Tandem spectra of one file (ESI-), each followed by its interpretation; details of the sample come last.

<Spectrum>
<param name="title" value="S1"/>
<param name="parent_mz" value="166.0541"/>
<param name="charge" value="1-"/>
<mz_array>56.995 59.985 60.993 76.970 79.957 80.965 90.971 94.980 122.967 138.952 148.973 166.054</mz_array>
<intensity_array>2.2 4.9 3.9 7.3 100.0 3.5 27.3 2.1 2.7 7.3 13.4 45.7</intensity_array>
<ann>"" "" "" "CHO2S-" "" "" "" "" "" "" "" "C5H12NO3S- (precursor)"</ann>
</Spectrum>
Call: C5H12NO3S-; most likely C5H13NO3S as [M-H]-. No structure assigned. Class: Organic sulfonic acids and derivatives. tR 1588 s. CE 77.
Chance of each structure for C5H13NO3S [M-H]-: 0.11 2-(propylamino)ethanesulfonic acid, CCCNCCS(=O)(=O)O; 0.04 2-(propan-2-ylamino)ethanesulfonic acid, CC(C)NCCS(=O)(=O)O; 0.85 none of these

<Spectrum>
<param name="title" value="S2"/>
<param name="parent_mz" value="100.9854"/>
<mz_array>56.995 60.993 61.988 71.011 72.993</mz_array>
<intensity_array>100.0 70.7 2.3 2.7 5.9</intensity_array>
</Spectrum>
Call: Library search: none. Formula: undetermined. Neutral losses: CO2 to 56.995. tR 1577 s. CE 77.

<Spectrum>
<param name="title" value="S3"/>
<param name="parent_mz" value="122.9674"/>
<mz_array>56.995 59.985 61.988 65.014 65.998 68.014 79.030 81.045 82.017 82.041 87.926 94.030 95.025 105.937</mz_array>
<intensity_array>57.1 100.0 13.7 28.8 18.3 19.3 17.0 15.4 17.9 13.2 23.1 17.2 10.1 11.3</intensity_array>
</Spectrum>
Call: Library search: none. Formula: undetermined. tR 1590 s. CE 77.

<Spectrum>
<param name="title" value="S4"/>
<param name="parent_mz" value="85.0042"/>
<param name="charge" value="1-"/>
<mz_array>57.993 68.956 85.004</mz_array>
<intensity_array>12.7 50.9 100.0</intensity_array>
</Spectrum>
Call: Ion formula probably C2HN2O2-. The spectrum may be mixed. tR 1582 s. CE 77.

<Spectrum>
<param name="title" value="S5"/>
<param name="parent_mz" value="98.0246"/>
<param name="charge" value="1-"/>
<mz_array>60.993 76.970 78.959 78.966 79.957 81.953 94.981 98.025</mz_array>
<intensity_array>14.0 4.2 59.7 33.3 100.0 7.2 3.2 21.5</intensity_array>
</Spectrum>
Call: Ion formula probably C4H4NO2-. tR 1588 s. CE 77.

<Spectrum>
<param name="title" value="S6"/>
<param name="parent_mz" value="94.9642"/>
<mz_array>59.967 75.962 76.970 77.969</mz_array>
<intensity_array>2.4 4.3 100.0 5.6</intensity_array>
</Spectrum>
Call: Likely inorganic or metal-containing ion. The spectrum may be mixed. tR 1582 s. CE 77.

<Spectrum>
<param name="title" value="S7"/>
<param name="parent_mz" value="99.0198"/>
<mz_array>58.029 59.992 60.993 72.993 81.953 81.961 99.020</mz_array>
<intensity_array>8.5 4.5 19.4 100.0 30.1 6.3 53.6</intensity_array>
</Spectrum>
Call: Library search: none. Formula: undetermined. The spectrum may be mixed. tR 1561 s. CE 77.

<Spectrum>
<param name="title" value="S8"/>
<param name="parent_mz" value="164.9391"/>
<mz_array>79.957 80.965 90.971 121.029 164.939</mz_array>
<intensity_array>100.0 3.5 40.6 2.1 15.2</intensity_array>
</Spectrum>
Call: Likely inorganic or metal-containing ion. tR 1591 s. CE 77.

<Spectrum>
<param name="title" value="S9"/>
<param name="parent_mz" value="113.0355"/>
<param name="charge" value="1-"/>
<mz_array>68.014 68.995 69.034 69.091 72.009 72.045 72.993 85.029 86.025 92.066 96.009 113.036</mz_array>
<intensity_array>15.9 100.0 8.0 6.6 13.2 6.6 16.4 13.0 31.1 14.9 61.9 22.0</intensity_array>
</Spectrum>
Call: C4H5N2O2-; most likely C4H6N2O2 as [M-H]-. No structure assigned. tR 1591 s. CE 77.

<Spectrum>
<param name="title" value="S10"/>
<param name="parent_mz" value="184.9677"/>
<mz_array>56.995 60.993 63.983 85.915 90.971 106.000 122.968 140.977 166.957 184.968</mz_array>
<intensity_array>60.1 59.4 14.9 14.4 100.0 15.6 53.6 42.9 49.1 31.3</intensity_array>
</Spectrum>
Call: Likely inorganic or metal-containing ion. tR 1593 s. CE 77.

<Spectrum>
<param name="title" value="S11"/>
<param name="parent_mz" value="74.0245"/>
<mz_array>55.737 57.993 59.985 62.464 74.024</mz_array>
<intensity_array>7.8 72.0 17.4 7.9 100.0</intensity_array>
<ann>"" "CNO2-" "" "" "C2H4NO2- (precursor)"</ann>
</Spectrum>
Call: [M-H]- of C2H5NO2, probably Acetohydroxamic acid, CC(=O)NO. Class: Carboxylic acids and derivatives. tR 1572 s. CE 77.
Chance of each structure for C2H5NO2 [M-H]-: 0.80 Acetohydroxamic acid, CC(=O)NO; 0.20 none of these

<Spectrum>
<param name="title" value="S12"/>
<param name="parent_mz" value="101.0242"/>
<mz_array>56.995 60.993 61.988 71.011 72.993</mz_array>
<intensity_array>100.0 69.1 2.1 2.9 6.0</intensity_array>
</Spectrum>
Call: Composition C4H5O3-; not identified further. Much of the strong signal is not assigned to this ion. The spectrum may be mixed. tR 1577 s. CE 77.

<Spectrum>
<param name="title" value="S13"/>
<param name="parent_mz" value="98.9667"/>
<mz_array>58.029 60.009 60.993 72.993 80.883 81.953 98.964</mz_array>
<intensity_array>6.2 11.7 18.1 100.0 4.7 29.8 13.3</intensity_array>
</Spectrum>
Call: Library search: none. Formula: undetermined. The spectrum may be mixed. tR 1590 s. CE 77.

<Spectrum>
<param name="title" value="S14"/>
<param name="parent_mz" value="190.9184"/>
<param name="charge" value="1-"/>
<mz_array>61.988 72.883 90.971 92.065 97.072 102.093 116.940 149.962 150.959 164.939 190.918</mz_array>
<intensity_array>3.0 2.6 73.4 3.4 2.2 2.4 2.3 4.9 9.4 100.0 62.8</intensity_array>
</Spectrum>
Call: Likely inorganic or metal-containing ion. tR 1585 s. CE 77.

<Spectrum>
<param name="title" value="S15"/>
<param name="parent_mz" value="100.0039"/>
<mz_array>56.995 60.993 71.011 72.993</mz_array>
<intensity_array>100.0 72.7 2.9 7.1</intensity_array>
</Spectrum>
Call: C3H2NO3-; most likely C3H3NO3 as [M-H]-. No structure assigned. Much of the strong signal is not assigned to this ion. tR 1596 s. CE 77.

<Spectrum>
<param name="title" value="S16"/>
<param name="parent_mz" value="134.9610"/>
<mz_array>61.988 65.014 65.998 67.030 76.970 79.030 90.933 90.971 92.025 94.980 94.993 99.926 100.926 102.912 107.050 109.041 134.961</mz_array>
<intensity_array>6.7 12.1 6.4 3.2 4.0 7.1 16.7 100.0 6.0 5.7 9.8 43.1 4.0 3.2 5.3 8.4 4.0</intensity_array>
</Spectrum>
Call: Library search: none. Formula: undetermined. Neutral losses: CO2 to 90.971. tR 1596 s. CE 77.

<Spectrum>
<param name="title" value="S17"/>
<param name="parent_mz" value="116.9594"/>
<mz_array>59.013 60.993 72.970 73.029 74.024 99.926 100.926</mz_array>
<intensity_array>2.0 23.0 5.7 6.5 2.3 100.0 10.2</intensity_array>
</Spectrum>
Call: Likely inorganic or metal-containing ion. The spectrum may be mixed. tR 1588 s. CE 77.

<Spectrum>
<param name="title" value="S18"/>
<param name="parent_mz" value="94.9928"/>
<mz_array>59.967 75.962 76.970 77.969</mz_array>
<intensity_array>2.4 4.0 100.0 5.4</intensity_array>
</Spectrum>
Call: Likely inorganic or metal-containing ion. The spectrum may be mixed. tR 1593 s. CE 77.

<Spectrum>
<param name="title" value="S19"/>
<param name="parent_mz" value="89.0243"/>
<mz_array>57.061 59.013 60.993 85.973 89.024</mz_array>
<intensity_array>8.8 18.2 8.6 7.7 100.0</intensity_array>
<ann>"" "C2H3O2-" "CHO3-" "" "C3H5O3- (precursor)"</ann>
</Spectrum>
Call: C3H5O3-; most likely C3H6O3 as [M-H]-. No structure assigned. tR 1579 s. CE 77.
Chance of each structure for C3H6O3 [M-H]-: 0.28 2-methyloxirane-2,3-diol, CC1(O)OC1O; 0.12 2-(hydroxymethyl)oxiran-2-ol, OCC1(O)CO1; 0.10 Methoxyacetic acid, COCC(=O)O; 0.05 Glyceraldehyde, O=CC(O)CO; 0.45 none of these

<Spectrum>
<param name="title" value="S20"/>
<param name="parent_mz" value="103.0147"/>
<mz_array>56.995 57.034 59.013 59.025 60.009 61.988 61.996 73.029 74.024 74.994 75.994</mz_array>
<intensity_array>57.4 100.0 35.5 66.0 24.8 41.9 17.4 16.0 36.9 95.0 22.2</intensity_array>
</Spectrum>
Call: Composition C2H3N2O3-; not identified further. Much of the strong signal is not assigned to this ion. The spectrum may be mixed. tR 1588 s. CE 77.

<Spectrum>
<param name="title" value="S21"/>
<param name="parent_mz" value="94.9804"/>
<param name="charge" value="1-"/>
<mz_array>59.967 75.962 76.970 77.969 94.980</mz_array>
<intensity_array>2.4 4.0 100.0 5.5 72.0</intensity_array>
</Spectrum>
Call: Likely inorganic or metal-containing ion. This scan alone may not settle the call. tR 1595 s. CE 77.

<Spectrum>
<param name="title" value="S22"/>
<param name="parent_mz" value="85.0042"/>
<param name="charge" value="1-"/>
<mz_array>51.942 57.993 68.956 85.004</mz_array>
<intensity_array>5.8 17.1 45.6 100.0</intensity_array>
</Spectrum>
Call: Ion formula probably C2HN2O2-. The spectrum may be mixed. tR 1561 s. CE 77.

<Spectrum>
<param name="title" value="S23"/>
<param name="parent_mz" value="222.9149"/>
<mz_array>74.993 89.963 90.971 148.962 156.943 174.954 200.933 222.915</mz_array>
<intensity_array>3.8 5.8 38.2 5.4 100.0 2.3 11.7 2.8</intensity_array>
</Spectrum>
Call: Likely inorganic or metal-containing ion. tR 1561 s. CE 77.

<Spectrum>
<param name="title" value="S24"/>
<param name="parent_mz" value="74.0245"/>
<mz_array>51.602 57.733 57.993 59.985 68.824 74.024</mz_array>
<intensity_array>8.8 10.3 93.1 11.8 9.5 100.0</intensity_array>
<ann>"" "" "CNO2-" "" "" "C2H4NO2- (precursor)"</ann>
</Spectrum>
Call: [M-H]- of C2H5NO2, probably Acetohydroxamic acid, CC(=O)NO. Class: Carboxylic acids and derivatives. tR 1594 s. CE 77.
Chance of each structure for C2H5NO2 [M-H]-: 0.80 Acetohydroxamic acid, CC(=O)NO; 0.20 none of these

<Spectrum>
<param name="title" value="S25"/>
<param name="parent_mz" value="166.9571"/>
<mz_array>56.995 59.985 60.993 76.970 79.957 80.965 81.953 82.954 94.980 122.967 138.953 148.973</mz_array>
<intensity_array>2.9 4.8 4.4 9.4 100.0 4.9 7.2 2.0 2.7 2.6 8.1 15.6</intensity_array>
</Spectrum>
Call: Likely inorganic or metal-containing ion. tR 1580 s. CE 77.

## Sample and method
Organism listed for the study: Mus musculus
Mass spectrometer: Thermo Q Exactive Orbitrap
Study design: Germ-free NOD mice were colonized with stool microbiota from human trial participants who did or did not respond to short-chain fatty acid biotherapy. Stool metabolomes of the pups were compared between mice receiving responder and non-responder microbiota.
Sample metadata: material: Feces; chromatography: HILIC; Merck SeQuant ZIC-pHILIC (150 x 2.1mm,5um)
Title: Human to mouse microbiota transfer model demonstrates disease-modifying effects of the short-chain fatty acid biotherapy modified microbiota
